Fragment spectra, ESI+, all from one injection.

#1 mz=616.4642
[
1. 81.0699|0.15 <C6H9+>
2. 95.0854|0.18 <C7H11+>
3. 99.0439|0.12 <C5H7O2+>
4. 115.0752|0.16 <C6H11O2+>
5. 117.0910|1.00 <C6H13O2+>
6. 123.0804|0.33 <C8H11O+>
7. 125.0963|0.18
8. 175.1329|0.41 <C9H19O3+>
9. 227.1276|0.20 <C12H19O4+>
10. 233.1744|0.16 <C12H25O4+>
]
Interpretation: Tentatively PPG (10), CC(O)COC(C)COC(C)COC(C)COC(C)COC(C)COC(C)COC(C)COC(C)COC(C)CO (C30H62O11, [M+NH4]+). Elutes at 298 s.
Possible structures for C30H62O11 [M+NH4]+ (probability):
  0.67 PPG (10), CC(O)COC(C)COC(C)COC(C)COC(C)COC(C)COC(C)COC(C)COC(C)COC(C)CO
  0.07 CC(O)COC(C)COC(C)COC(C)COC(C)COCC(C)OCC(C)OCC(C)OCC(C)OCC(C)O
  0.26 none of these

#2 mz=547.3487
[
1. 83.0856|0.19 <C6H11+>
2. 97.1012|0.70 <C7H13+>
3. 107.0854|0.24 <C8H11+>
4. 125.0961|1.00
5. 189.1121|0.62 <C9H17O4+>
6. 227.1277|0.18 <C12H19O4+>
7. 245.1383|0.16 <C12H21O5+>
8. 359.2426|0.16 <C19H35O6+>
9. 369.2271|0.20 <C20H33O6+>
10. 387.2375|0.39 <C20H35O7+>
]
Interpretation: C28H51O10+; most likely C28H50O10 as [M+H]+. No structure assigned. Elutes at 301 s.

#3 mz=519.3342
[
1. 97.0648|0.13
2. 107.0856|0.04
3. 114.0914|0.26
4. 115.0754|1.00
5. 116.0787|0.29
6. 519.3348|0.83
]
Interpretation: Fragments with one fitting formula: 115.0754 C6H11O2+, 114.0914 C6H12NO+, 97.0648 C6H9O+. No confident formula. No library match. Elutes at 299 s.

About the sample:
Organism listed for the study: Homo sapiens
Instrument: Q Exactive
Study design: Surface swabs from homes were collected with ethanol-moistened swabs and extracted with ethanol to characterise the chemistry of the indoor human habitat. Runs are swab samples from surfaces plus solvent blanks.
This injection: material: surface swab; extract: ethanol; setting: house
Data set: Homechem LCMS data
Accession: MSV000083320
